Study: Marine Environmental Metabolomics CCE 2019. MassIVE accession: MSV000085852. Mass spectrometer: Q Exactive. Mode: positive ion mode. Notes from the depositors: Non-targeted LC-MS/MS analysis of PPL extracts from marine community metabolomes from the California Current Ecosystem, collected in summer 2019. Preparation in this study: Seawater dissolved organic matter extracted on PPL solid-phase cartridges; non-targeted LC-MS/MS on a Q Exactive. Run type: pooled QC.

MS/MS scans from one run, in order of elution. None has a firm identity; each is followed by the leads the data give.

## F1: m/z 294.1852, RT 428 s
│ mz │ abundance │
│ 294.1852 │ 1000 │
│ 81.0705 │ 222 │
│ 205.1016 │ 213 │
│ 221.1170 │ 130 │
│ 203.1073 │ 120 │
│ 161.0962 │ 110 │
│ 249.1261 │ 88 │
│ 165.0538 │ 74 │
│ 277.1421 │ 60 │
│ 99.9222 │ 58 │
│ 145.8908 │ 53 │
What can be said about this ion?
Tentative composition C20H24NO+. This ion alone may not settle the call.

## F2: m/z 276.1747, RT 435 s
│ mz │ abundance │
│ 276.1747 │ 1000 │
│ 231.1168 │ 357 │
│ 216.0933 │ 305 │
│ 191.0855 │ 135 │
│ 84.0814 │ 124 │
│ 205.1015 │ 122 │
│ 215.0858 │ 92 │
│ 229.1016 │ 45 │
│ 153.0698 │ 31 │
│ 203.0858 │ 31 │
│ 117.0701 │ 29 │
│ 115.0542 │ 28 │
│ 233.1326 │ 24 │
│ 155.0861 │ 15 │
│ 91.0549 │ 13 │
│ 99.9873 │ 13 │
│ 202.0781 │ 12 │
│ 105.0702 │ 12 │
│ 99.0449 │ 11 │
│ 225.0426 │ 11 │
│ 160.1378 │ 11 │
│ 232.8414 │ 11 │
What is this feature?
[M+H]+ of C20H21N, probably cyclobenzaprine, CN(C)CCC=C1c2ccccc2C=Cc2ccccc21. Class: Dibenzocycloheptenes.
Peak assignments: 84.0814 C5H10N+; 115.0542 C9H7+; 117.0701 C9H9+; 153.0698 C12H9+; 155.0861 C12H11+; 191.0855 C15H11+; 203.0858 C16H11+; 205.1015 C16H13+; 216.0933 C17H12+•; 231.1168 C18H15+; 233.1326 C18H17+; 276.1747 C20H22N+ precursor
Ranked candidates for C20H21N [M+H]+: 75% cyclobenzaprine, CN(C)CCC=C1c2ccccc2C=Cc2ccccc21; 25% other

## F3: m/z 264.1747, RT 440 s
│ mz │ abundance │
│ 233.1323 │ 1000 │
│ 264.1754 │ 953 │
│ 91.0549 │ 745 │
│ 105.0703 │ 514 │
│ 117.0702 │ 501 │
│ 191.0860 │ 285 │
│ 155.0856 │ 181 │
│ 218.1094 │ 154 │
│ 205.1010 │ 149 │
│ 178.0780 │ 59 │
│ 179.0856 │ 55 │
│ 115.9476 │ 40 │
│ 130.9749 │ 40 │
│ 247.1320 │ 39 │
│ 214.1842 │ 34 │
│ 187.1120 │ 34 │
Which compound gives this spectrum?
The ion is C19H22N+. Class: Dibenzocycloheptenes.
Peak assignments: 91.0549 C7H7+; 105.0703 C8H9+; 117.0702 C9H9+; 155.0856 C12H11+; 179.0856 C14H11+; 191.0860 C15H11+; 218.1094 C17H14+•; 264.1754 C19H22N+ precursor

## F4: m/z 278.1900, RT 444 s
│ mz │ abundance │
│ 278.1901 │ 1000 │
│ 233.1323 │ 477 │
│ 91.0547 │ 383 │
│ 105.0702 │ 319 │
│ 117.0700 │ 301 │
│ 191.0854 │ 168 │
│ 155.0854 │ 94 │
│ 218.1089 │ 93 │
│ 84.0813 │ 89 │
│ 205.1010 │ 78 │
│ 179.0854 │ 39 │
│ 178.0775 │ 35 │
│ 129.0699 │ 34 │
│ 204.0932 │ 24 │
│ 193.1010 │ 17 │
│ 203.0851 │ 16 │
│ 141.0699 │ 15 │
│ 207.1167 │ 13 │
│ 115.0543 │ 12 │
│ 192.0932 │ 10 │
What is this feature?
The ion is C20H24N+. Class: Dibenzocycloheptenes.
Peak assignments: 84.0813 C5H10N+; 91.0547 C7H7+; 105.0702 C8H9+; 117.0700 C9H9+; 129.0699 C10H9+; 155.0854 C12H11+; 179.0854 C14H11+; 191.0854 C15H11+; 205.1010 C16H13+; 218.1089 C17H14+•; 278.1901 C20H24N+ precursor

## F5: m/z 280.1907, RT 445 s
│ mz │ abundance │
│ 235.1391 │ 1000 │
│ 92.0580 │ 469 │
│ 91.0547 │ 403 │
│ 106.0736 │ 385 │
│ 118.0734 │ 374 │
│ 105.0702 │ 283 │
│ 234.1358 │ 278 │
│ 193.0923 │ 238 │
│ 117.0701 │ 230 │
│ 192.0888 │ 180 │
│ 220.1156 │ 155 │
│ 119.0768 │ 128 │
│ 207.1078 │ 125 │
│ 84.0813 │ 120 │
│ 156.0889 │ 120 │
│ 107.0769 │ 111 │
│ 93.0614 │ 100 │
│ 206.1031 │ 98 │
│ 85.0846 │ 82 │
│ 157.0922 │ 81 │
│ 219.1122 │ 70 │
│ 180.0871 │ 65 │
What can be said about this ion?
Fragments with one fitting formula: 117.0701 C9H9+, 105.0702 C8H9+, 91.0547 C7H7+, 84.0813 C5H10N+. Commonly read as 91.0547 (benzyl or tropylium), though other structures fit. Formula: undetermined. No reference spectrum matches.

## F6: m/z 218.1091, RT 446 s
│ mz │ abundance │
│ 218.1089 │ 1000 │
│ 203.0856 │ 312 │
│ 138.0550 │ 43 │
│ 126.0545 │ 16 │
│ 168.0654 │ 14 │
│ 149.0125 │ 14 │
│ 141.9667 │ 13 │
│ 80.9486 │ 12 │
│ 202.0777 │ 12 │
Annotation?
Candidate ion formulas, none certain: C12H13FN3+ 0.38. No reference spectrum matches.

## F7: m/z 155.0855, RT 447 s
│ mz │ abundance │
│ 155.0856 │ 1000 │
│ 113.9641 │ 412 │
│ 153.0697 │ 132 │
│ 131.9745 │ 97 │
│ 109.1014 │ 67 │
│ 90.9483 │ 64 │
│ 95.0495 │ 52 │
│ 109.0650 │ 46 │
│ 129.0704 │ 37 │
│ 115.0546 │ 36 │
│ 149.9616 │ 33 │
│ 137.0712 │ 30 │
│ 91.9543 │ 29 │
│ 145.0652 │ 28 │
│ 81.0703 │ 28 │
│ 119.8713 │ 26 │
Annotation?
Tentative composition C12H11+. May be an in-source fragment.

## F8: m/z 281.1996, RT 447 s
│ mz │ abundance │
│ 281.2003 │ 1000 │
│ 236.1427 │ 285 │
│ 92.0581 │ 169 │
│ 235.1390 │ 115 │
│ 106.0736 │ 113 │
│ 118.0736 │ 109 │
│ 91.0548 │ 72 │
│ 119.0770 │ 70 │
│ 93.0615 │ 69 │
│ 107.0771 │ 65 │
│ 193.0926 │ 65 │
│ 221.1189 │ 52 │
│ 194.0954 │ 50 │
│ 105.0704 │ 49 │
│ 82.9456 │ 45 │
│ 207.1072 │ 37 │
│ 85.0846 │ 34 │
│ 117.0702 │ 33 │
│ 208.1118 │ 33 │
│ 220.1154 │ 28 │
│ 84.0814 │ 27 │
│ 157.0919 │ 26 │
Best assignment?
Losses from the precursor: C2H7N to 236.1427. Fragments with one fitting formula: 117.0702 C9H9+, 105.0704 C8H9+, 91.0548 C7H7+, 84.0814 C5H10N+. Commonly read as 91.0548 (benzyl or tropylium), though other structures fit. Formula: undetermined. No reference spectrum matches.

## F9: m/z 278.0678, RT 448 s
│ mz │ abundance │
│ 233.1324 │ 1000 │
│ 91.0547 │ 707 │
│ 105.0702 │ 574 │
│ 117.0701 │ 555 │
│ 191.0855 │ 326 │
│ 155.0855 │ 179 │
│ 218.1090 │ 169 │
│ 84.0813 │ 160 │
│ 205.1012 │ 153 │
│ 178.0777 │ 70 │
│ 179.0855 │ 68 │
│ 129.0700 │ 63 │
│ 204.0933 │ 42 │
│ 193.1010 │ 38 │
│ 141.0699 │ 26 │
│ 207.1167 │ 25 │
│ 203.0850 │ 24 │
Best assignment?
Fragments with one fitting formula: 129.0700 C10H9+, 117.0701 C9H9+, 105.0702 C8H9+, 91.0547 C7H7+, 84.0813 C5H10N+. Commonly read as 91.0547 (benzyl or tropylium), 84.0813 (lysine or pipecolate immonium), though other structures fit. Formula: undetermined. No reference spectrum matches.

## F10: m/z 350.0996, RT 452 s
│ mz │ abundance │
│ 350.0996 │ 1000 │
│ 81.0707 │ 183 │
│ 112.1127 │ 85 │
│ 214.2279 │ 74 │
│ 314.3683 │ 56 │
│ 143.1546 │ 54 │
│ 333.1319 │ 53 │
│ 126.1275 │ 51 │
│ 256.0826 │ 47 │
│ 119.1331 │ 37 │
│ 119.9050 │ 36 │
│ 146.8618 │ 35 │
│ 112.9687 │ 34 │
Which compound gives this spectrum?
Fragments with one fitting formula: 143.1546 C8H19N2+, 112.1127 C7H14N+, 81.0707 C6H9+. Formula: undetermined. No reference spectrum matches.

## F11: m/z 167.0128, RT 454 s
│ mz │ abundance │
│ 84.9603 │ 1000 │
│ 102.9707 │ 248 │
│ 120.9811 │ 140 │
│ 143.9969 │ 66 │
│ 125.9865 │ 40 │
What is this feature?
Likely inorganic or metal-containing ion.

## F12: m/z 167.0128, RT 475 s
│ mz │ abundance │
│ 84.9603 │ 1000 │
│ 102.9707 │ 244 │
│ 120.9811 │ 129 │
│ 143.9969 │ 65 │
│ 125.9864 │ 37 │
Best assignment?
Likely inorganic or metal-containing ion.

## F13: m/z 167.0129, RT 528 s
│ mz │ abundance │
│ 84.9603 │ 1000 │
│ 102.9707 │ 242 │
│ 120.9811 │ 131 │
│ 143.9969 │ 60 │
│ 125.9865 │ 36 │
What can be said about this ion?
Likely inorganic or metal-containing ion.

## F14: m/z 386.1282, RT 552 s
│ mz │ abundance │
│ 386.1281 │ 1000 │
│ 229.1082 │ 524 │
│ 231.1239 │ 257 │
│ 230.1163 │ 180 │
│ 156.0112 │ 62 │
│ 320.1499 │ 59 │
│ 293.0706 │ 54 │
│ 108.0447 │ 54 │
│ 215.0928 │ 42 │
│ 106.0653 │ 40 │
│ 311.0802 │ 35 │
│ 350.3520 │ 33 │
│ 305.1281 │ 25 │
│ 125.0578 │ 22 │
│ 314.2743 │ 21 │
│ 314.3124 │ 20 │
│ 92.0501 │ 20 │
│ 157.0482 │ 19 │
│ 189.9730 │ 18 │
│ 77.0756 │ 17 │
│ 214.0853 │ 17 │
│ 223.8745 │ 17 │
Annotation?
C18H20N5O3S+; most likely C18H19N5O3S as [M+H]+. No structure assigned.

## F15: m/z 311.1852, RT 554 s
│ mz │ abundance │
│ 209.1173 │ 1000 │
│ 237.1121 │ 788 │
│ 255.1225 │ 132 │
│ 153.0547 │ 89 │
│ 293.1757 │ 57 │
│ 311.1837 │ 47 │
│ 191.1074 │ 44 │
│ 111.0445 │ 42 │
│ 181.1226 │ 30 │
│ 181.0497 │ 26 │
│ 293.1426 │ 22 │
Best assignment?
C17H27O5+; most likely C17H26O5 as [M+H]+. No structure assigned.
Peak assignments: 111.0445 C6H7O2+; 153.0547 C8H9O3+; 191.1074 C12H15O2+; 209.1173 C12H17O3+; 237.1121 C13H17O4+; 293.1757 C17H25O4+; 311.1837 C17H27O5+ precursor
